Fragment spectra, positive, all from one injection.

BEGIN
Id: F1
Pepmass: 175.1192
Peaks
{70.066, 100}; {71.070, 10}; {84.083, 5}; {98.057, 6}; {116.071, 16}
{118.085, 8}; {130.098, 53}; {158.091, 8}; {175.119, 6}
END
Losses from the precursor: CH3NO to 130.098. Fragments: 130.098 C5H12N3O+, 116.071 C5H10NO2+, 70.066 C4H8N+. Likely Arginine, NC(N)=NCCCC(N)C(=O)O (C6H14N4O2, [M+H]+). Observed at 0.2 min.
Possible structures for C6H14N4O2 [M+H]+ (probability): Arginine, NC(N)=NCCCC(N)C(=O)O (0.85); not listed (0.15)

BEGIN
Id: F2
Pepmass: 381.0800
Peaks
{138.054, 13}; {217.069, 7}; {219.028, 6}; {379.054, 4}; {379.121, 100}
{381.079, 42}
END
Tentative composition C15H18NaO10+. This scan alone may not settle the call. Much of the strong signal is not assigned to this ion. Observed at 0.3 min.

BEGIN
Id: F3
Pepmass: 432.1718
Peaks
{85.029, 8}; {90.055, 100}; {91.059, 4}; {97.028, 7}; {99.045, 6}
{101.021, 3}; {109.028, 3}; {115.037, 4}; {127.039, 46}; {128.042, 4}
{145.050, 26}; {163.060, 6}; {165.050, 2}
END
Low-mass fragments fit 97.028 C5H5O2+, 90.055 C3H8NO2+, 85.029 C4H5O2+. Formula: undetermined. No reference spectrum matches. Observed at 0.3 min.

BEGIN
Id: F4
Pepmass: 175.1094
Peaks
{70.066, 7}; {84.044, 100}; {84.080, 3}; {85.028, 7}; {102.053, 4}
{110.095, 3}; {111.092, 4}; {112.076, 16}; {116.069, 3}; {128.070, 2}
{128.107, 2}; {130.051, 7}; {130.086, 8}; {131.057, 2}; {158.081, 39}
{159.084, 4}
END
Assigned ions: 158.081 C7H12NO3+, 130.086 C6H12NO2+, 112.076 C6H10NO+, 85.028 C4H5O2+, 84.044 C4H6NO+, 70.066 C4H8N+. Likely formula C7H14N2O3 ([M+H]+, ion C7H15N2O3+). Observed at 0.3 min.
Possible structures for C7H14N2O3 [M+H]+ (probability): Theanine, CCNC(=O)CCC(N)C(=O)O (0.15); not listed (0.85)

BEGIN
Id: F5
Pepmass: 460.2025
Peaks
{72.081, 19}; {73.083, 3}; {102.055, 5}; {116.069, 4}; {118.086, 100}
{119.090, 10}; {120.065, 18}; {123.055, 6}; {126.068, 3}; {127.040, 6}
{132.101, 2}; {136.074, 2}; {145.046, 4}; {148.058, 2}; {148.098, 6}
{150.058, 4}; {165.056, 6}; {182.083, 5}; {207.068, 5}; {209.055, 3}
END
Low-mass fragments fit 120.065 C4H10NO3+, 118.086 C5H12NO2+, 72.081 C4H10N+. Formula: undetermined. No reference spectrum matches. Observed at 0.3 min.

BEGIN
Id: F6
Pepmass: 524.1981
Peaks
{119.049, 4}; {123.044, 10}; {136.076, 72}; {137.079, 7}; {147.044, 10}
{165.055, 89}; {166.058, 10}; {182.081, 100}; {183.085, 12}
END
Low-mass fragments fit 136.076 C8H10NO+, 123.044 C7H7O2+. Formula: undetermined. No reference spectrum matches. Observed at 0.4 min.

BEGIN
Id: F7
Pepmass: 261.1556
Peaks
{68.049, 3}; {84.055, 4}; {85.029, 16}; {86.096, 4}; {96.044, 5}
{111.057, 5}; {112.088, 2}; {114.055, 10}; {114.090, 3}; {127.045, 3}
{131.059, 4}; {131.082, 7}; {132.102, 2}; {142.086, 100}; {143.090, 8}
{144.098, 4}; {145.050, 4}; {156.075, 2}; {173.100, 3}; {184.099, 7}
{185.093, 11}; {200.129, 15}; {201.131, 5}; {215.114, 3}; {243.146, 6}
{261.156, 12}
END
Tentative formulas, best first: C10H21N4O4+, score 0.77. Top candidate: [M+H]+ of C10H20N4O4. Under C10H21N4O4+: assigned ions: 185.093 C8H13N2O3+, 142.086 C7H12NO2+, 114.055 C5H8NO2+, 85.029 C4H5O2+. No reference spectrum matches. Observed at 0.4 min.

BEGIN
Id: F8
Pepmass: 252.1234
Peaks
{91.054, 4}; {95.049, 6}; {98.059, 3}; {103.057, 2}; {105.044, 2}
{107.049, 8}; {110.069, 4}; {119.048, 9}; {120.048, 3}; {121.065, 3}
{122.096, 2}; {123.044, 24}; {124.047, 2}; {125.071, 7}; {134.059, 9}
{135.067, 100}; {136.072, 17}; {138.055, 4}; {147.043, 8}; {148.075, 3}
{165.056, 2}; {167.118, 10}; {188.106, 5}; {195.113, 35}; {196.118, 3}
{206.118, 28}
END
Losses from the precursor: CH2O2 to 206.118. Tentative composition C13H18NO4+. This spectrum alone may not be enough to confirm it. Observed at 0.4 min.

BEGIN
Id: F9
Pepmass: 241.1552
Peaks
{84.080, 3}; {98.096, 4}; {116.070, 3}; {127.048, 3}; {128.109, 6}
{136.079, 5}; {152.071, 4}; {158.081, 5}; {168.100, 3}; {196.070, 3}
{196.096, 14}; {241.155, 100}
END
Losses from the precursor: C2H7N to 196.096. Tentative composition C12H21N2O3+. Observed at 0.4 min.

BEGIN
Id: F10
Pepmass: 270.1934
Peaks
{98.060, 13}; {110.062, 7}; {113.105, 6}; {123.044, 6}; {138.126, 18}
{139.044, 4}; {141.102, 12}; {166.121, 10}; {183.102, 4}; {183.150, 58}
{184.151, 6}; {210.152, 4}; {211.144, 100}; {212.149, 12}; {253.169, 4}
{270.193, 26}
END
Main product ions: 211.144 C11H19N2O2+, 183.150 C10H19N2O+, 141.102 C7H13N2O+, 123.044 C7H7O2+, 98.060 C5H8NO+. Tentatively cyclo(L-Leu-Arg), CC(C)CC1NC(=O)C(CCCNC(=N)N)NC1=O or a related isomer (C12H23N5O2, [M+H]+). Observed at 0.8 min.
Possible structures for C12H23N5O2 [M+H]+ (probability): cyclo(L-Leu-Arg), CC(C)CC1NC(=O)C(CCCNC(=N)N)NC1=O (0.63); CCC(C)C1NC(=O)C(CCCNC(=N)N)NC1=O (in silico) (0.05); not listed (0.32)

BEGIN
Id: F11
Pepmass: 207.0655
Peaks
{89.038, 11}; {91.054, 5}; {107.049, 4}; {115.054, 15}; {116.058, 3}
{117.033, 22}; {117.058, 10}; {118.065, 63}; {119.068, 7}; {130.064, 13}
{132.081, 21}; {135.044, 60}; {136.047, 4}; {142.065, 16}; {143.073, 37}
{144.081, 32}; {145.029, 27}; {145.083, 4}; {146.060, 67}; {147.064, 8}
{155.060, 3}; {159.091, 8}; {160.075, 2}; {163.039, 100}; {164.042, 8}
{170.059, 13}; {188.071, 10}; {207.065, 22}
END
Assigned ions: 163.039 C9H7O3+, 135.044 C8H7O2+. [M+H-H2O]+ of C11H12O5; best candidate, uncertain: 2-hydroxyethyl (E)-3-(3,4-dihydroxyphenyl)prop-2-enoate, O=C(C=Cc1ccc(O)c(O)c1)OCCO. Much of the strong signal is not assigned to this ion. Observed at 0.9 min.

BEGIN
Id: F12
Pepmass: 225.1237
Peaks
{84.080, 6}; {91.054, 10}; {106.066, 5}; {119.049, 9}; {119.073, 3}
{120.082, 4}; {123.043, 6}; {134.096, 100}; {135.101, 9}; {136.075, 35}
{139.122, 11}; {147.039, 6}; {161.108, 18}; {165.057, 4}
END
Losses from the precursor: CH2O2 + H2O to 161.108, C3H2O3 to 139.122. Assigned ions: 161.108 C10H13N2+, 136.075 C8H10NO+, 134.096 C9H12N+, 119.049 C8H7O+, 91.054 C7H7+. Tentative composition C11H17N2O3+. Observed at 1.2 min.

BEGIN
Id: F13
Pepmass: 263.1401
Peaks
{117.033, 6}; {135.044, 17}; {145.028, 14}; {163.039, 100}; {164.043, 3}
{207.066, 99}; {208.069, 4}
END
Likely calcium adduct ion: CaC10H25NO4+. Observed at 1.3 min.

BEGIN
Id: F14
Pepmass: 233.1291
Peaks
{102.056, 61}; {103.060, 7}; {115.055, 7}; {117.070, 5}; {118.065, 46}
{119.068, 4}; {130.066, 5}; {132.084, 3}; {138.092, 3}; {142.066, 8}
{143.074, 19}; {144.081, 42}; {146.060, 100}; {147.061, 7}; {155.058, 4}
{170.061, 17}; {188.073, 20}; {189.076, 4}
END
Main product ions: 146.060 C9H8NO+, 102.056 C4H8NO2+. [M+H]+ of C13H16N2O2; best candidate, uncertain: 2-(dimethylamino)-3-(1H-indol-3-yl)propanoic acid, CN(C)C(Cc1c[nH]c2ccccc12)C(=O)O. Observed at 1.3 min.
Possible structures for C13H16N2O2 [M+H]+ (probability): 2-(dimethylamino)-3-(1H-indol-3-yl)propanoic acid, CN(C)C(Cc1c[nH]c2ccccc12)C(=O)O (0.64); not listed (0.36)

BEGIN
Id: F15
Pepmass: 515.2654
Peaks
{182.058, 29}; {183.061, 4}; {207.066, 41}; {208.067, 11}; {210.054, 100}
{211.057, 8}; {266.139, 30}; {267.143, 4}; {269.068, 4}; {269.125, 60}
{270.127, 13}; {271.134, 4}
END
Assigned ions: 271.134 C17H19O3+, 266.139 C14H20NO4+, 207.066 C12H7N4+, 182.058 C10H9NNaO+. Tentative composition C28H36N4NaO4+. Observed at 1.3 min.

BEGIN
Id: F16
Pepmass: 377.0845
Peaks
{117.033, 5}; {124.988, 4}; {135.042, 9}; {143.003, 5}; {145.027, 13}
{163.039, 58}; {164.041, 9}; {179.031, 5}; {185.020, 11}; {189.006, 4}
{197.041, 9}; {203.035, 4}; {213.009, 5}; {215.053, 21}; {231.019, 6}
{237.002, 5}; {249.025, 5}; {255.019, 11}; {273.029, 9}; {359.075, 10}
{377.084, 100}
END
Losses from the precursor: H2O to 359.075. Assigned ions: 359.075 C16H16NaO8+, 215.053 C7H12NaO6+, 197.041 C7H10NaO5+, 185.020 C9H6NaO3+, 163.039 C9H7O3+, 135.042 C6H8NaO2+. [M+Na]+ of C16H18O9; best candidate, uncertain: Chlorogenic Acid, O=C(C=Cc1ccc(O)c(O)c1)OC1CC(O)(C(=O)O)CC(O)C1O. Observed at 2.0 min.
Possible structures for C16H18O9 [M+Na]+ (probability): Chlorogenic Acid, O=C(C=Cc1ccc(O)c(O)c1)OC1CC(O)(C(=O)O)CC(O)C1O (0.56); Cryptochlorogenic acid, O=C(C=Cc1ccc(O)c(O)c1)OC1C(O)CC(O)(C(=O)O)CC1O (0.13); 1-Caffeoylquinic acid, O=C(C=Cc1ccc(O)c(O)c1)OC1(C(=O)O)CC(O)C(O)C(O)C1 (0.05); not listed (0.26)

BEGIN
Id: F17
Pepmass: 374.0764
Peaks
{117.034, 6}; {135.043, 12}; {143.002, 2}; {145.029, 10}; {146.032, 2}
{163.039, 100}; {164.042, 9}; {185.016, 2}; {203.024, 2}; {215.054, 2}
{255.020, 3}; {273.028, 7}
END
Formula: undetermined. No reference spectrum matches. Observed at 2.1 min.

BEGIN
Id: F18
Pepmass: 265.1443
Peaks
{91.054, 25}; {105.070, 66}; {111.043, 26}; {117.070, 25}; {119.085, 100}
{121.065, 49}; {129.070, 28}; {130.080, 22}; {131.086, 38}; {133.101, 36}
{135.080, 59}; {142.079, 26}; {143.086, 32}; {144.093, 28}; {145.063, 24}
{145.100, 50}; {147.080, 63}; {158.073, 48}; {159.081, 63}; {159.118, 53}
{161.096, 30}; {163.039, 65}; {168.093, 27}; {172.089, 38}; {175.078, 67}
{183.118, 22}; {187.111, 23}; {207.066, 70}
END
Losses from the precursor: C5H8O4 to 133.101, C6H10O4 to 119.085. Peaks explained: 207.066 C11H11O4+, 163.039 C9H7O3+, 119.085 C9H11+, 105.070 C8H9+. Likely formula C15H20O4 ([M+H]+, ion C15H21O4+). Observed at 3.1 min.

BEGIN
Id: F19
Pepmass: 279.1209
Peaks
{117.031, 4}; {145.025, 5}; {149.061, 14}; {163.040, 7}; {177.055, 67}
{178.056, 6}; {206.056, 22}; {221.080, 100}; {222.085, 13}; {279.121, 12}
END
Fragment formulas: 177.055 C10H9O3+, 145.025 C7H6NaO2+, 117.031 C6H6NaO+. Tentative composition C13H20NaO5+. Observed at 3.2 min.

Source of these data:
Source given for the study: food fermentation metagenome
MS platform: maXis
Preparation in this study: Standard ethanol extraction; C18 reversed-phase UHPLC, Bruker maXis Impact, positive polarity data-dependent LC-MS/MS.
Study design: Untargeted LC-MS/MS metabolomics of a plate of fermented food samples (pickles, yogurt, tempeh, miso, bread, chocolate, salami and others) from the Global FoodOmics project. Samples are ethanol extracts with no designed treatment comparison; foods differ by type.
Extract: ethanol
Food description: cooked chickpea/sunflower seed tempeh
Material: Tempeh_fermented_legume_product
Method: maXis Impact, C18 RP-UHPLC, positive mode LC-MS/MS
Data set: GFOP - Food - Plate4 fermented
Accession: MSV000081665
